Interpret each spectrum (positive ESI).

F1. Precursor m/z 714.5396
strong (>30%): 655.466 [C35H69NaO7P+] 509.492 [C33H65O3+]
medium (5-30%): 146.982 [C2H5NaO4P+] 714.540 [precursor] 531.474 184.073
Call: Likely the lipid PC O-30:0 (C38H78NO7P, [M+Na]+). (p = 0.89). It comes off at 54.5 min.

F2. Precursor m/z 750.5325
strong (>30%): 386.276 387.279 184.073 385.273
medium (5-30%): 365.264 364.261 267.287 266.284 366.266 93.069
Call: Low-mass fragments fit 93.069 C7H9+. It comes off at 54.6 min.

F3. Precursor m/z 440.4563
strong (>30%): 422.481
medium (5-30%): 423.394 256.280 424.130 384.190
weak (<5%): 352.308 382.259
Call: Ion formula probably C27H58N3O+. This scan alone may not settle the call. Some main peaks are unassigned, so the spectrum may be mixed. It comes off at 54.9 min.

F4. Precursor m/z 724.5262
strong (>30%): 364.289 361.290 [C27H37+]
medium (5-30%): 706.609
Call: Likely the lipid PE 36:3 (C41H76NO8P, [M+H-H2O]+). This scan alone may not settle the call. (p = 0.74). It comes off at 55.0 min.

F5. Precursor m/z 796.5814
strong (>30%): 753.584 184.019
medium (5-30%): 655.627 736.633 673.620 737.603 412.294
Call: Ion formula probably C45H83NO8P+. This scan alone may not settle the call. It comes off at 55.0 min.

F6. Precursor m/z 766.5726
strong (>30%): 183.999 [C3H7NO6P+]
medium (5-30%): 625.593 [C43H77O2+] 526.477
Call: Likely the lipid PC 36:3 (C44H82NO8P, [M+H-H2O]+). (p = 0.81). It comes off at 55.0 min.

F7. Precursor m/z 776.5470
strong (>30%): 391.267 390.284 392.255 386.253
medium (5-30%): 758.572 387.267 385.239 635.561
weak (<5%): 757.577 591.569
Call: Ion formula probably C45H77NO7P+. The selected precursor is its M+2 isotope peak. It comes off at 55.1 min.

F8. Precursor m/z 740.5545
strong (>30%): 146.982 [C2H5NaO4P+] 681.481 [C37H71NaO7P+] 535.508 [C35H67O3+] 557.490
medium (5-30%): 184.073
Call: A weak lead: PC O-32:1, C40H80NO7P, [M+Na]+. (p = 0.55). It comes off at 55.1 min.

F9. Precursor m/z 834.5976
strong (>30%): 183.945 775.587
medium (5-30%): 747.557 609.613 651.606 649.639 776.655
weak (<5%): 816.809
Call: Ion formula probably C48H85NO8P+. This scan alone may not settle the call. Some main peaks are unassigned, so the spectrum may be mixed. It comes off at 55.1 min.

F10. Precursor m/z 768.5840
strong (>30%): 184.003
medium (5-30%): 709.537 [C41H76NO6P+•] 184.994 627.609 [C43H79O2+]
weak (<5%): 527.400
Call: A weak lead: PC 36:2, C44H84NO8P, [M+H-H2O]+. This scan alone may not settle the call. (p = 0.62). It comes off at 55.2 min.

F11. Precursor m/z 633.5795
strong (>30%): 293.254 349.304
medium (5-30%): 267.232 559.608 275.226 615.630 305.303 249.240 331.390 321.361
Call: Ion formula probably C41H77O4+. This scan alone may not settle the call. It comes off at 55.2 min.

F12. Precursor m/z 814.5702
strong (>30%): 146.982 [C2H5NaO4P+] 755.496 [C43H73NaO7P+] 631.505
medium (5-30%): 184.073 279.268 [C19H35O+] 609.523
weak (<5%): 95.085 [C7H11+] 814.570 [precursor]
Call: Likely the lipid PC O-38:6 (C46H82NO7P, [M+Na]+). (p = 0.86). It comes off at 55.2 min.

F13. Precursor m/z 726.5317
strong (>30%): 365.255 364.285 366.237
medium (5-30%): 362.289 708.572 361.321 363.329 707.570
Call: A weak lead: PE 36:3, C41H76NO8P, [M+H-H2O]+. The selected precursor is its M+2 isotope peak. (p = 0.54). It comes off at 55.3 min.

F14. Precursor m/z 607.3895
strong (>30%): 495.265 [C30H40O4P+]
medium (5-30%): 551.328 [C34H48O4P+] 439.203 [C26H32O4P+]
Call: Likely formula C38H55O4P ([M+H]+, ion C38H56O4P+). Likely class: Organic phosphoric acids and derivatives. (p = 0.87). It comes off at 55.3 min.
Candidates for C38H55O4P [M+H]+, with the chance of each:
  CC(C)(C)c1ccc(OP(=O)(Oc2ccc(C(C)(C)C)cc2C(C)(C)C)Oc2ccc(C(C)(C)C)cc2C(C)(C)C)cc1 (in silico) 0.16
  (2-tert-butylphenyl) bis(2,4-ditert-butylphenyl) phosphate, CC(C)(C)c1ccc(OP(=O)(Oc2ccccc2C(C)(C)C)Oc2ccc(C(C)(C)C)cc2C(C)(C)C)c(C(C)(C)C)c1 0.04
  none of these 0.80

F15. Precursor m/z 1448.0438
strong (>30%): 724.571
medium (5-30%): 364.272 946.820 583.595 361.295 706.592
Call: Ion formula probably C82H149N2O14P2+. This ion alone may not settle the call. Some main peaks are unassigned, so the spectrum may be mixed. It comes off at 55.3 min.

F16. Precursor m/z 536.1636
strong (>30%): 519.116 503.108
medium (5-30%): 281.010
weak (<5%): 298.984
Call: Likely siloxane background ion. This scan alone may not settle the call. (p = 0.93). It comes off at 55.3 min.

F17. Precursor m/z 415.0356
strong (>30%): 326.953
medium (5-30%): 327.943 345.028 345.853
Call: Likely inorganic or metal-containing ion. (p = 0.65). It comes off at 55.5 min.

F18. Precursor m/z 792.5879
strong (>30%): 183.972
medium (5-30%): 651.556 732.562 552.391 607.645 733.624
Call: Ion formula probably C46H83NO7P+. Some main peaks are unassigned, so the spectrum may be mixed. It comes off at 55.5 min.

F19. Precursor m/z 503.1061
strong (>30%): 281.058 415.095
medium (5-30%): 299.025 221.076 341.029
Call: Likely siloxane background ion. This scan alone may not settle the call. (p = 0.93). It comes off at 55.5 min.

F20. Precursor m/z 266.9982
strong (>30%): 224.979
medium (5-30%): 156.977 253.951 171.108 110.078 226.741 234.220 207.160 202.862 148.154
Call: Likely inorganic or metal-containing ion. This scan alone may not settle the call. (p = 0.78). It comes off at 55.5 min.

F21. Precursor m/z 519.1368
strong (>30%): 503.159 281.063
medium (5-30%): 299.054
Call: Likely siloxane background ion. This scan alone may not settle the call. (p = 0.93). It comes off at 55.5 min.

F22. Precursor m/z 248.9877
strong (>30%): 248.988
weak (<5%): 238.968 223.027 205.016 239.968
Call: Likely inorganic or metal-containing ion. This scan alone may not settle the call. (p = 0.76). It comes off at 55.5 min.

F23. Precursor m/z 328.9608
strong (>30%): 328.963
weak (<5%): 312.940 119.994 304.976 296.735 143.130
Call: Likely inorganic or metal-containing ion. (p = 0.65). It comes off at 55.6 min.

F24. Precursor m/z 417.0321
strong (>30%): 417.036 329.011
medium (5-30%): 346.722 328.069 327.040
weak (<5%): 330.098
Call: Likely inorganic or metal-containing ion. This scan alone may not settle the call. (p = 0.78). It comes off at 55.6 min.

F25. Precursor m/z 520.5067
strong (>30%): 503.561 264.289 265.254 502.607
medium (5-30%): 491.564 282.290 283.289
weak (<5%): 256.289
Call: The ion is C34H66NO2+. This scan alone may not settle the call. Some main peaks are unassigned, so the spectrum may be mixed. It comes off at 55.8 min.

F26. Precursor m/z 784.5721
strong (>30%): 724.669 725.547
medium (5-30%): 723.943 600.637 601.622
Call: Ion formula probably C42H82NNaO8P+. The selected precursor is its M+2 isotope peak. It comes off at 55.9 min.

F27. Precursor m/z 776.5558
strong (>30%): 390.341 387.347 [C23H47O4+]
medium (5-30%): 758.670 635.650
Call: Ion formula probably C45H79NO7P+. (p = 0.79). It comes off at 56.1 min.

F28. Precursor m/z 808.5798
strong (>30%): 146.982 [C2H5NaO4P+] 625.516 603.534 184.073
medium (5-30%): 749.508 [C41H75NaO8P+] 467.253 [C23H41NaO6P+] 808.583 [precursor] 265.252 [C18H33O+]
Call: A weak lead: PC 36:2, C44H84NO8P, [M+Na]+. This scan alone may not settle the call. (p = 0.65). It comes off at 56.2 min.

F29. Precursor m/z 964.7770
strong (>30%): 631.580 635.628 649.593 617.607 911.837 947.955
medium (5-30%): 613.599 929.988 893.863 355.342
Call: Ion formula probably C57H106NO10+. This scan alone may not settle the call. It comes off at 56.3 min.

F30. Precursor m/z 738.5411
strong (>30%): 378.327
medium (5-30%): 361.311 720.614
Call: The ion is C42H77NO7P+. Likely class: Glycerophospholipids. This scan alone may not settle the call. (p = 0.98). It comes off at 56.4 min.

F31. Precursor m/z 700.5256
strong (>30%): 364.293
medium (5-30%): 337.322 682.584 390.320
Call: The ion is C39H75NO7P+. This scan alone may not settle the call. Some main peaks are unassigned, so the spectrum may be mixed. It comes off at 56.4 min.

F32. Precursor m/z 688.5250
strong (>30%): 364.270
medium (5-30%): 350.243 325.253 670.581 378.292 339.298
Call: The ion is C38H75NO7P+. This scan alone may not settle the call. It comes off at 56.5 min.

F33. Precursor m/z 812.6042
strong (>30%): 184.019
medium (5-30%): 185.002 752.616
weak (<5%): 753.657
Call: Ion formula probably C46H85NO8P+. The selected precursor is its M+2 isotope peak. It comes off at 56.5 min.

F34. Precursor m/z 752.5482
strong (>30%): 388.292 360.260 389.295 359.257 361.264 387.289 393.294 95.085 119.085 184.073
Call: Low-mass fragments fit 119.085 C9H11+, 95.085 C7H11+. It comes off at 56.6 min.

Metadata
Organism: Homo sapiens
Mass spectrometer: LTQ Orbitrap Velos
Study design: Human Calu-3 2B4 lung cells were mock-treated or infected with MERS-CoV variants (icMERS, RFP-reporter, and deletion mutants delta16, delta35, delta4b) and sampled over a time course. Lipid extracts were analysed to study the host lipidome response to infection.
Method: lipidomics, positive mode
Treatment: MERS-CoV delta4b mutant infection
Time: 24 hours
Material: Calu-3 2B4 cells
Title: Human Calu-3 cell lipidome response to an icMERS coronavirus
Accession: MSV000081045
